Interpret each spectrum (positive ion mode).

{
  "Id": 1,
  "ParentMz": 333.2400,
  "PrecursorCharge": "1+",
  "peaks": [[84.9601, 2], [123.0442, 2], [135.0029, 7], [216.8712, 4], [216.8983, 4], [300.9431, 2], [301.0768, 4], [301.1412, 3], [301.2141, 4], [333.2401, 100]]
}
Precursor loses CH4O to 301.2141. Low-mass fragments fit 123.0442 C7H7O2+. Observed at 9.1 min. CE 40.

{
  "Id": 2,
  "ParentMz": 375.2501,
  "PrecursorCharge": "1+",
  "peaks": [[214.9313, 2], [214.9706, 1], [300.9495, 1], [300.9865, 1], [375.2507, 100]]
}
Ion formula probably C21H36NaO4+. This ion alone may not settle the call. Observed at 9.1 min. CE 40.

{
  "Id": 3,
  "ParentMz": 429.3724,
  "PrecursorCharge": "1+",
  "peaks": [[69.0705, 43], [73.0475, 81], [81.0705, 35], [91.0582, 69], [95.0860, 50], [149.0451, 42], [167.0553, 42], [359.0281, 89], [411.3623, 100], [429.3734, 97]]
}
Likely formula C29H48O2 ([M+H]+, ion C29H49O2+). Estimated probability 0.90. The spectrum may be mixed. Observed at 9.1 min. CE 40.
Peak formulas, by exact mass: 69.0705 C5H9+; 81.0705 C6H9+; 95.0860 C7H11+; 411.3623 C29H47O+; 429.3734 precursor
Ranked candidates for C29H48O2 [M+H]+: 0.18 CCC(CCC(C)C1CCC2C3C(=O)C=C4CC(O)CCC4(C)C3CCC12C)C(C)C; 0.06 CCC(CCC(C)C1CCC2C3C(C=O)=C4CC(O)CCC4(C)C3CCC12C)C(C)C; 0.03 1alpha-Hydroxyvitamin D5, C=C1C(=CC=C2CCCC3(C)C2CCC3C(C)CCC(CC)C(C)C)CC(O)CC1O; 0.03 Stigmastane-3,6-dione, CCC(CCC(C)C1CCC2C3CC(=O)C4CC(=O)CCC4(C)C3CCC12C)C(C)C; 0.70 not listed

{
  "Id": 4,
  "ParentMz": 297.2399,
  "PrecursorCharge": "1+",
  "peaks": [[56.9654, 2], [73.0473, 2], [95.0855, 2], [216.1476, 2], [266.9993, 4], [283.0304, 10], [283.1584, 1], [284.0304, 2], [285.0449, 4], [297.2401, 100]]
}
Low-mass fragments fit 95.0855 C7H11+. Observed at 9.1 min. CE 40.

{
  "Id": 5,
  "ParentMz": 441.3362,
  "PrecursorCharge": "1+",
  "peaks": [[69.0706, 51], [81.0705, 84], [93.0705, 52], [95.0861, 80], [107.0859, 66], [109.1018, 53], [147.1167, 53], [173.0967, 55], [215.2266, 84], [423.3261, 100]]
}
Precursor loses H2O to 423.3261. Low-mass fragments fit 147.1167 C11H15+, 109.1018 C8H13+, 107.0859 C8H11+, 95.0861 C7H11+, 93.0705 C7H9+, 81.0705 C6H9+, 69.0706 C5H9+. Observed at 9.2 min. CE 40.

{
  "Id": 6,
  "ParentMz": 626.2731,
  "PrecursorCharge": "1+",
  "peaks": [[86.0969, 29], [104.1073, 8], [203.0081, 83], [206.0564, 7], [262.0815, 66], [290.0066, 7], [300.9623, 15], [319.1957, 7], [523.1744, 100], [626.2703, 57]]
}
Tentative formulas, best first: C25H50NNaO11PS+ 0.11. Low-mass fragments fit 104.1073 C5H14NO+, 86.0969 C5H12N+. Observed at 9.2 min. CE 40.

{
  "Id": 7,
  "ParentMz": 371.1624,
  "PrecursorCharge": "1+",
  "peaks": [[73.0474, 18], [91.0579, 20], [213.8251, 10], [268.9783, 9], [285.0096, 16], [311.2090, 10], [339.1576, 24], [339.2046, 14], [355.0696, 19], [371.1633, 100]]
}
No annotation. The spectrum may be mixed. Observed at 9.1 min. CE 40.

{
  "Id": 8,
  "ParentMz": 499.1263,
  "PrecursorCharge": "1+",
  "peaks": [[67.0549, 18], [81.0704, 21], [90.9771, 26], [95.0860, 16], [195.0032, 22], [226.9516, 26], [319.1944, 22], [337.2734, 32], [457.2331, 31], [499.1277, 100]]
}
Low-mass fragments fit 95.0860 C7H11+, 81.0704 C6H9+, 67.0549 C5H7+. The spectrum may be mixed. Observed at 9.0 min. CE 40.

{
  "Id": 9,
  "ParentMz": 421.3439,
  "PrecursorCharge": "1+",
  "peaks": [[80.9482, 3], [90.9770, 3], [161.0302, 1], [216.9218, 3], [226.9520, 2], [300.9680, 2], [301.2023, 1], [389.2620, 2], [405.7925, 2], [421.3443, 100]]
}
Composition C28H46NaO+; not identified further. This ion alone may not settle the call. Observed at 9.1 min. CE 40.

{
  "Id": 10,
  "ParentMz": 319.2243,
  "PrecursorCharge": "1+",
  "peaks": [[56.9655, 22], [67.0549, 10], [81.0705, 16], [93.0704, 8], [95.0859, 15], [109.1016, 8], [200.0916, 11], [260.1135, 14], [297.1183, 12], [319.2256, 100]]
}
Low-mass fragments fit 109.1016 C8H13+, 95.0859 C7H11+, 93.0704 C7H9+, 81.0705 C6H9+, 67.0549 C5H7+. Observed at 9.0 min. CE 40.

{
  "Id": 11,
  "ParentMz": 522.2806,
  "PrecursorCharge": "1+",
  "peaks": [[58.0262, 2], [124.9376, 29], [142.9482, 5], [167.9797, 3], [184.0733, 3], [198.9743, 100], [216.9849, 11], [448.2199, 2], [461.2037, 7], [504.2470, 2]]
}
Ion formula probably C22H46NNaO9P+. This ion alone may not settle the call. The spectrum may be mixed. Observed at 9.1 min. CE 40.

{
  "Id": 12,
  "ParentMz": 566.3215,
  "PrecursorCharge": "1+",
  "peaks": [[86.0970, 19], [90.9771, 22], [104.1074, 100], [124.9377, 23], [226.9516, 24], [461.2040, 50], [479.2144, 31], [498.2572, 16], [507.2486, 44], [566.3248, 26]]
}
A weak lead: LPC 20:4, C28H50NO7P, [M+Na]+. This spectrum alone may not be enough to confirm it. Estimated probability 0.56. The spectrum may be mixed. Observed at 9.1 min. CE 40.
Peak formulas, by exact mass: 86.0970 C5H12N+; 104.1074 C5H14NO+; 507.2486 C25H41NaO7P+; 566.3248 precursor

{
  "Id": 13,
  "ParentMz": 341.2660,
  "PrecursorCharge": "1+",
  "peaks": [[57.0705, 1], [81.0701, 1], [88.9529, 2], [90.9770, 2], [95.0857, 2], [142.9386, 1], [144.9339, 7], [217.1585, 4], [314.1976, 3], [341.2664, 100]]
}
Low-mass fragments fit 95.0857 C7H11+, 81.0701 C6H9+, 57.0705 C4H9+. Observed at 9.1 min. CE 40.

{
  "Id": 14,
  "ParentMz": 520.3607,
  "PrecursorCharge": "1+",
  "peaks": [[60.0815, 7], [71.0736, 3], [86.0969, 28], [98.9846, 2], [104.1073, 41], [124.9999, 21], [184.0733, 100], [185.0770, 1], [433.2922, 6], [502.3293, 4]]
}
Tentative formulas, best first: C28H51NNaO6+ 0.46. Low-mass fragments fit 104.1073 C5H14NO+, 86.0969 C5H12N+, 60.0815 C3H10N+. The spectrum may be mixed. Observed at 9.1 min. CE 40.

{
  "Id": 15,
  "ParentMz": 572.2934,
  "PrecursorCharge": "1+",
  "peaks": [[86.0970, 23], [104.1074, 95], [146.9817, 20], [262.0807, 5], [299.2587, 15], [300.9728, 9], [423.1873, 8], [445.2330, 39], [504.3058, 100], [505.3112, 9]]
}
Ion formula probably C25H42N5O10+. This spectrum alone may not be enough to confirm it. Estimated probability 0.80. Observed at 9.2 min. CE 40.
Peak formulas, by exact mass: 86.0970 C5H12N+; 104.1074 C5H14NO+; 299.2587 C18H35O3+; 423.1873 C19H27N4O7+

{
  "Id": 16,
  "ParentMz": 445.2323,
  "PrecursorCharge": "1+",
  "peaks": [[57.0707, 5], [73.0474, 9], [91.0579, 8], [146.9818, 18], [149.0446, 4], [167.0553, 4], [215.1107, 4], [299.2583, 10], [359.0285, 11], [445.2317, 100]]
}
Ion formula probably C20H39NaO7P+. This spectrum alone may not be enough to confirm it. Observed at 9.2 min. CE 40.

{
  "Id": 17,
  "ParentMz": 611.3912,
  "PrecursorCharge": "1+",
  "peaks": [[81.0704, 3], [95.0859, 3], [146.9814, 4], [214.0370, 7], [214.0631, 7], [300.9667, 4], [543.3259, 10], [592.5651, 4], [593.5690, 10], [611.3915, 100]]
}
Low-mass fragments fit 95.0859 C7H11+, 81.0704 C6H9+. Observed at 9.1 min. CE 40.

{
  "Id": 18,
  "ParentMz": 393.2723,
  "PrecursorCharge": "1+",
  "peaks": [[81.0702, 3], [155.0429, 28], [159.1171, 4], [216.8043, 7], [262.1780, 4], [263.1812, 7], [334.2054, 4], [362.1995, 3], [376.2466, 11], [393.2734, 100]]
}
Likely 4-amino-2-(hexadecanoylamino)-4-oxobutanoic acid, CCCCCCCCCCCCCCCC(=O)NC(CC(N)=O)C(=O)O or a close isomer (C20H38N2O4, [M+Na]+). Estimated probability 0.75. The spectrum may be mixed. Observed at 9.1 min. CE 40.
Peak formulas, by exact mass: 81.0702 C6H9+; 155.0429 C4H8N2NaO3+; 159.1171 C12H15+; 262.1780 C14H25NNaO2+; 376.2466 C20H35NNaO4+; 393.2734 precursor
Ranked candidates for C20H38N2O4 [M+Na]+: 0.33 4-amino-2-(hexadecanoylamino)-4-oxobutanoic acid, CCCCCCCCCCCCCCCC(=O)NC(CC(N)=O)C(=O)O; 0.67 not listed

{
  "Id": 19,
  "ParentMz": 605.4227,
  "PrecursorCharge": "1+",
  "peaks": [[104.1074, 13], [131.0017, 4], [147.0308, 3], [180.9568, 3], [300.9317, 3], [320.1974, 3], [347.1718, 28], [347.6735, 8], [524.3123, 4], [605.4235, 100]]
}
Low-mass fragments fit 104.1074 C5H14NO+. The spectrum may be mixed. Observed at 9.1 min. CE 40.

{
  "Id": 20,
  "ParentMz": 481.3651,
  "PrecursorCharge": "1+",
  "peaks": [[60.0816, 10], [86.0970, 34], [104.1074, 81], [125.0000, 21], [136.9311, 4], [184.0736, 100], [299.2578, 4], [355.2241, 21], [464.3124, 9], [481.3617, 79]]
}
Low-mass fragments fit 104.1074 C5H14NO+, 86.0970 C5H12N+, 60.0816 C3H10N+. The spectrum may be mixed. Observed at 9.1 min. CE 40.

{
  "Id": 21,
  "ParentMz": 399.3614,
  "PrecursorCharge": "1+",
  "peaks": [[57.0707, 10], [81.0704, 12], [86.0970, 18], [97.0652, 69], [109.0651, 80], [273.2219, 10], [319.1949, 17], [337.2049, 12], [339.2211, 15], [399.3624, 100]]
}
Low-mass fragments fit 109.0651 C7H9O+, 97.0652 C6H9O+, 86.0970 C5H12N+, 81.0704 C6H9+. Observed at 9.0 min. CE 40.

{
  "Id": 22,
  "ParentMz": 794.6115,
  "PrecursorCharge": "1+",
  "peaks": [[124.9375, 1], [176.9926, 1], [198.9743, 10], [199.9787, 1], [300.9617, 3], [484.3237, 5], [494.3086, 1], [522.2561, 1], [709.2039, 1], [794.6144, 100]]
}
Composition C44H85NNaO9+; not identified further. This ion alone may not settle the call. Observed at 9.1 min. CE 40.

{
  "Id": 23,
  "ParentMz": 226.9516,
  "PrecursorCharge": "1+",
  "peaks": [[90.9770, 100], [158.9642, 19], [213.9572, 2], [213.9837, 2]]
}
Likely inorganic or metal-containing ion. Estimated probability 0.65. Observed at 9.1 min. CE 40.

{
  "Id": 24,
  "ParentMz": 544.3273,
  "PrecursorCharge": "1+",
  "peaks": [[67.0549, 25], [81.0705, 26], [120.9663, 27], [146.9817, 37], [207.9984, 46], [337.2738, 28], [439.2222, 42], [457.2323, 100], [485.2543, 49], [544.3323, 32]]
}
Precursor loses C3H9N to 485.2543. Low-mass fragments fit 81.0705 C6H9+, 67.0549 C5H7+. The spectrum may be mixed. Observed at 9.0 min. CE 40.

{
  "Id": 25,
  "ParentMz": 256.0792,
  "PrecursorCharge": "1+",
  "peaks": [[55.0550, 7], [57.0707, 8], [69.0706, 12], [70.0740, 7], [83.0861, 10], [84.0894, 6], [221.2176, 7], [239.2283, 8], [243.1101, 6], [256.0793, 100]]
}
Tentative formulas, best first: C15H14NOS+ 0.32; C9H15NNaO6+ 0.12. Low-mass fragments fit 69.0706 C5H9+, 57.0707 C4H9+, 55.0550 C4H7+. The spectrum may be mixed. Observed at 9.1 min. CE 40.

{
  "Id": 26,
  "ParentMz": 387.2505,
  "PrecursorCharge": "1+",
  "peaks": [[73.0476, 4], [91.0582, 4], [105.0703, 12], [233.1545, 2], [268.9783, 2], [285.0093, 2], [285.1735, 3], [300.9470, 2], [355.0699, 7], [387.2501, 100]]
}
Likely metal adduct ion. Estimated probability 0.97. Observed at 9.1 min. CE 40.

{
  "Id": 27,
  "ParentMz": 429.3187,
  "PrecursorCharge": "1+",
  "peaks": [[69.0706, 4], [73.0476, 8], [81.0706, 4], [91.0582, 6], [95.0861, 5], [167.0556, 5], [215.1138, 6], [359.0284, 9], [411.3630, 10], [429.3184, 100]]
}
Likely siloxane background ion. A better scan would help confirm this. Estimated probability 0.93. The spectrum may be mixed. Observed at 9.1 min. CE 40.

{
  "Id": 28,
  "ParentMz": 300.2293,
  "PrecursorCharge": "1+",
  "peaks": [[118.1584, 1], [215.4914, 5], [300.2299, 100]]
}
Composition C18H31NNaO+; not identified further. This ion alone may not settle the call. Observed at 9.0 min. CE 40.

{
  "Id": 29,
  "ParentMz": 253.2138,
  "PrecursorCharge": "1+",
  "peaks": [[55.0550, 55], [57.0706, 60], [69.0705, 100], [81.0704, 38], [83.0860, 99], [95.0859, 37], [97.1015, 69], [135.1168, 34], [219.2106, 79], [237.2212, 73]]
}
Low-mass fragments fit 57.0706 C4H9+. Observed at 9.1 min. CE 40.

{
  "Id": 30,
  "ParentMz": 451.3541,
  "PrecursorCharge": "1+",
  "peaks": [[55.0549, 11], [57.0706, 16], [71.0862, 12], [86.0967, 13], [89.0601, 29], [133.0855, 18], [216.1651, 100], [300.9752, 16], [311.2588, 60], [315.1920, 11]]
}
Low-mass fragments fit 89.0601 C4H9O2+, 86.0967 C5H12N+, 71.0862 C5H11+, 57.0706 C4H9+, 55.0549 C4H7+. Observed at 9.1 min. CE 40.

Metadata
Species: Triticum aestivum
Mass spectrometer: Thermo Q Exactive HF-X Orbitrap
Strain: Zhoumai 22
Material: grain
Extract: 80% methanol
Method: positive polarity, C18
Sample: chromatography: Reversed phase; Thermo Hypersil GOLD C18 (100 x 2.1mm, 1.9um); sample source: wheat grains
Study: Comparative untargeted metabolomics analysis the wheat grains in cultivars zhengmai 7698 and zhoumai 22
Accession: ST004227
